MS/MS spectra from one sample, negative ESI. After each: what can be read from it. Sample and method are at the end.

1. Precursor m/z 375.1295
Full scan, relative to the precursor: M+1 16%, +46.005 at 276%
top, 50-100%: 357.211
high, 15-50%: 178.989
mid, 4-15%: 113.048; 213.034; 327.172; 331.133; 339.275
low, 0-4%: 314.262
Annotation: Ion formula C16H23O10-; adduct and structure open. This ion alone may not settle the call. Some main peaks are unassigned, so the spectrum may be mixed. Eluted at 1576 s. Collision energy 35.

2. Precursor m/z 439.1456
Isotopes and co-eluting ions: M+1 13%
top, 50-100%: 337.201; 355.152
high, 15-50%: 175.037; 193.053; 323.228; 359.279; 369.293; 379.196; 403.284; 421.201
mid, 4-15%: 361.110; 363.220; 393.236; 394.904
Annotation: Ion formula probably C17H27O13-. A better scan would help confirm this. Some main peaks are unassigned, so the spectrum may be mixed. Eluted at 1577 s. Collision energy 35.

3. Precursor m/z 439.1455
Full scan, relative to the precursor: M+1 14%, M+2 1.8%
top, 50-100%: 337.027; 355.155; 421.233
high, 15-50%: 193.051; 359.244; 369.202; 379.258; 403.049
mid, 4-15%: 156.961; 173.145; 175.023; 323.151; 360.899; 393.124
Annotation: Ion formula probably C17H27O13-. A better scan would help confirm this. Some main peaks are unassigned, so the spectrum may be mixed. Eluted at 1583 s. Collision energy 35.

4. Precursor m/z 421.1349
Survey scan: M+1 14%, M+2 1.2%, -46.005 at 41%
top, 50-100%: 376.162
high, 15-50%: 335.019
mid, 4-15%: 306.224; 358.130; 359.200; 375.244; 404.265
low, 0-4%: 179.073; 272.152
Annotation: Ion formula C17H25O12-; adduct and structure open. A better scan would help confirm this. Some main peaks are unassigned, so the spectrum may be mixed. Eluted at 1585 s. Collision energy 35.

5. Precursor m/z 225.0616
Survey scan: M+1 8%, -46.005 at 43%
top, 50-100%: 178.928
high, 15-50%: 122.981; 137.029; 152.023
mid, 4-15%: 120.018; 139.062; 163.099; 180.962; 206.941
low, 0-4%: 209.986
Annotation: Ion formula probably C7H13O8-. A better scan would help confirm this. Some main peaks are unassigned, so the spectrum may be mixed. Eluted at 1585 s. Collision energy 35.

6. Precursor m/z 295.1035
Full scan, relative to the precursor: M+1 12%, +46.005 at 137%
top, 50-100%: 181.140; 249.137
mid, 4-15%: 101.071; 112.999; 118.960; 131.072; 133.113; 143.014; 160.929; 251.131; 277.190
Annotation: Formula: undetermined. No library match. Eluted at 1586 s. Collision energy 35.

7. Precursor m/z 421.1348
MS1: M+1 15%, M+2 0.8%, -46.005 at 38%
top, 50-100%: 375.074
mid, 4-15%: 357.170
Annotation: Ion formula probably C17H25O12-. This ion alone may not settle the call. Some main peaks are unassigned, so the spectrum may be mixed. Eluted at 1593 s. Collision energy 35.

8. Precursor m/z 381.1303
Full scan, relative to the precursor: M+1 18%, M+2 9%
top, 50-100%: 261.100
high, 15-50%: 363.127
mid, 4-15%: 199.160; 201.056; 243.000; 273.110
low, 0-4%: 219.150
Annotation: Ranked ion formulas (unconfirmed): C17H21N2O8- 0.79. If right, neutral C17H22N2O8, [M-H]-. If C17H21N2O8-: assigned ions: 273.110 C11H17N2O6-, 201.056 C12H9O3-. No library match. Eluted at 1599 s. Collision energy 35.

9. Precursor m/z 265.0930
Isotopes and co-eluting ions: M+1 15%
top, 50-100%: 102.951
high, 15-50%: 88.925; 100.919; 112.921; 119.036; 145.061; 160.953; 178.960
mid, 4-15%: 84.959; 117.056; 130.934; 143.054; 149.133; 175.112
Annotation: Formula: undetermined. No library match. Eluted at 1602 s. Collision energy 35.

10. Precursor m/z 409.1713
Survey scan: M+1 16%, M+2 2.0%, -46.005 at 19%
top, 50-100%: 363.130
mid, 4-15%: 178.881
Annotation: Ion formula probably C17H29O11-. A better scan would help confirm this. Estimated probability 0.77. Eluted at 1604 s. Collision energy 35.
Peaks: m/z 363.130 C15H23O10-

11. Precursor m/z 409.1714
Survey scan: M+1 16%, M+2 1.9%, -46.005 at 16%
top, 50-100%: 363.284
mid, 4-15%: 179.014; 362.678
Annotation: Ion formula probably C17H29O11-. A better scan would help confirm this. Some main peaks are unassigned, so the spectrum may be mixed. Eluted at 1607 s. Collision energy 35.

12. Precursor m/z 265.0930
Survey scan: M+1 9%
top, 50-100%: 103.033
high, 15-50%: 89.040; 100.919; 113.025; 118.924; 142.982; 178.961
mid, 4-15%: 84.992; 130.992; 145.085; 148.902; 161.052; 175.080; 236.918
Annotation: Formula: undetermined. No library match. Eluted at 1607 s. Collision energy 35.

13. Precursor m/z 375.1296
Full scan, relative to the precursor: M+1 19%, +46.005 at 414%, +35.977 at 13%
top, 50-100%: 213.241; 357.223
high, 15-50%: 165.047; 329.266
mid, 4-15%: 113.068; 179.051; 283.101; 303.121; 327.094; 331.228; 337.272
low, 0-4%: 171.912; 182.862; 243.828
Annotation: Ion formula probably C16H23O10-. A better scan would help confirm this. Some main peaks are unassigned, so the spectrum may be mixed. Eluted at 1610 s. Collision energy 35.

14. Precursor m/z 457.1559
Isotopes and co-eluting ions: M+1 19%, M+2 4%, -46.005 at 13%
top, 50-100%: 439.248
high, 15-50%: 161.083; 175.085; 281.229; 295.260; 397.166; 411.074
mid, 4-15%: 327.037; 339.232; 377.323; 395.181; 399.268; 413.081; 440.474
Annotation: Ion formula probably C17H29O14-. A better scan would help confirm this. Some main peaks are unassigned, so the spectrum may be mixed. Eluted at 1613 s. Collision energy 35.

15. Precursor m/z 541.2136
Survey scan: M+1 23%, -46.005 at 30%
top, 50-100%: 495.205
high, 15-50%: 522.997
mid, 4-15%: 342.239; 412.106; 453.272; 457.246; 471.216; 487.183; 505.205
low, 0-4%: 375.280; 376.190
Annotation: Ion formula probably C22H37O15-. Eluted at 1615 s. Collision energy 35.

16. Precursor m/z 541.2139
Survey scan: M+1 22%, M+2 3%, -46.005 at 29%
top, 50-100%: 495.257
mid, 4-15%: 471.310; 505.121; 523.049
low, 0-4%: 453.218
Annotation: Ion formula probably C22H37O15-. A better scan would help confirm this. Some main peaks are unassigned, so the spectrum may be mixed. Eluted at 1617 s. Collision energy 35.

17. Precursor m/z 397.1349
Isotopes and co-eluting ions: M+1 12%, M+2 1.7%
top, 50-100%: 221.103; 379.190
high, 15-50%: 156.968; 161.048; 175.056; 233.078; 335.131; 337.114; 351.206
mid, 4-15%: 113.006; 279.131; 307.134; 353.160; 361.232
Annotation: Ion formula probably C15H25O12-. Some main peaks are unassigned, so the spectrum may be mixed. Eluted at 1624 s. Collision energy 35.

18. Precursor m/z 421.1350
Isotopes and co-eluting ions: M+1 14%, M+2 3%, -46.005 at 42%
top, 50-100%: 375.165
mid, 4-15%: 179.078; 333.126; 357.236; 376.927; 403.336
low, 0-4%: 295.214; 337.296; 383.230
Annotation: Ion formula probably C17H25O12-. This ion alone may not settle the call. Some main peaks are unassigned, so the spectrum may be mixed. Eluted at 1629 s. Collision energy 35.

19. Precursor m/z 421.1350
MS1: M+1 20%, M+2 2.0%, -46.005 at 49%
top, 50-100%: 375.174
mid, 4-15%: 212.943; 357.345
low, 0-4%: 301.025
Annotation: Ion formula probably C17H25O12-. This ion alone may not settle the call. Some main peaks are unassigned, so the spectrum may be mixed. Eluted at 1633 s. Collision energy 35.

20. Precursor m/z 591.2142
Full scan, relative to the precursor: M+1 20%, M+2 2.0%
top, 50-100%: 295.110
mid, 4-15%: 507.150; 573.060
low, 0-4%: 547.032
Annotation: Ranked ion formulas (unconfirmed): C35H31N2O7- 0.15. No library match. Eluted at 1637 s. Collision energy 35.

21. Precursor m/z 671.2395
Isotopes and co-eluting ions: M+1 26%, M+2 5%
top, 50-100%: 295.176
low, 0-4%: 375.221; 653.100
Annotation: Ranked ion formulas (unconfirmed): C32H39N4O10S- 0.13. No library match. Eluted at 1638 s. Collision energy 35.

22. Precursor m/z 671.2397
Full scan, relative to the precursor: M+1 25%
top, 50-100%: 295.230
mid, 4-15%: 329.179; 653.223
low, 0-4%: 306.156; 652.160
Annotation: Ranked ion formulas (unconfirmed): C21H44N4O18P- 0.44. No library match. Eluted at 1641 s. Collision energy 35.

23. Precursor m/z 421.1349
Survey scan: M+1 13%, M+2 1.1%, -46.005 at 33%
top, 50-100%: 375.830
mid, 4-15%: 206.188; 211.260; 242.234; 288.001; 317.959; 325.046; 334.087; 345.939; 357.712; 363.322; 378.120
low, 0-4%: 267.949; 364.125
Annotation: Ion formula probably C17H25O12-. This ion alone may not settle the call. Some main peaks are unassigned, so the spectrum may be mixed. Eluted at 1643 s. Collision energy 35.

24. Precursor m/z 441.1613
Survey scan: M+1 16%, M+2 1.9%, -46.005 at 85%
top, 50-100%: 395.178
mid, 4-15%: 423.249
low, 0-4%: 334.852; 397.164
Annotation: Ion formula probably C17H29O13-. A better scan would help confirm this. Some main peaks are unassigned, so the spectrum may be mixed. Eluted at 1645 s. Collision energy 35.

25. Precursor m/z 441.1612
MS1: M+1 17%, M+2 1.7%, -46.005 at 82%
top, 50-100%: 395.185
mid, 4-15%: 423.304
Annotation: Ion formula probably C17H29O13-. A better scan would help confirm this. Some main peaks are unassigned, so the spectrum may be mixed. Eluted at 1647 s. Collision energy 35.

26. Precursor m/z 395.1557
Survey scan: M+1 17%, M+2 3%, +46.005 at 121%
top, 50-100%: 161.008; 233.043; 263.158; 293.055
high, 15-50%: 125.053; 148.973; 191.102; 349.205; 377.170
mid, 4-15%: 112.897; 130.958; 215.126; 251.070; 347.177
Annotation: Ion formula probably C16H27O11-. This ion alone may not settle the call. Some main peaks are unassigned, so the spectrum may be mixed. Eluted at 1647 s. Collision energy 35.

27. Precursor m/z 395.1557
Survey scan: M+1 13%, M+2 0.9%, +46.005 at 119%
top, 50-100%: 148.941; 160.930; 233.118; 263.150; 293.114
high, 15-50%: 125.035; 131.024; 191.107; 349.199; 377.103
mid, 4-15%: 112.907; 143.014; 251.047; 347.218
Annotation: Ion formula probably C16H27O11-. This ion alone may not settle the call. Some main peaks are unassigned, so the spectrum may be mixed. Eluted at 1651 s. Collision energy 35.

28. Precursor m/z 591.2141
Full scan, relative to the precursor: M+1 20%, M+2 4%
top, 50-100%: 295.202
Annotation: Ranked ion formulas (unconfirmed): C35H31N2O7- 0.28. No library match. Eluted at 1652 s. Collision energy 35.

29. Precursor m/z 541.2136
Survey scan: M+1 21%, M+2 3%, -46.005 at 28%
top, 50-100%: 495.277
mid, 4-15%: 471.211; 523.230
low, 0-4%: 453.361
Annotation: Ion formula probably C22H37O15-. A better scan would help confirm this. Some main peaks are unassigned, so the spectrum may be mixed. Eluted at 1652 s. Collision energy 35.

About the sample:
Listed for the study as a whole: Petroselinum crispum, blank sample
MS platform: LTQ-FT (Thermo Fisher Scientific)
Sample: treatment: greenhouse grown, 34S labeled; organism: Petroselinum crispum; cultivar: Paramount; tissue: shoot
Study: LC-MS analysis of parsley
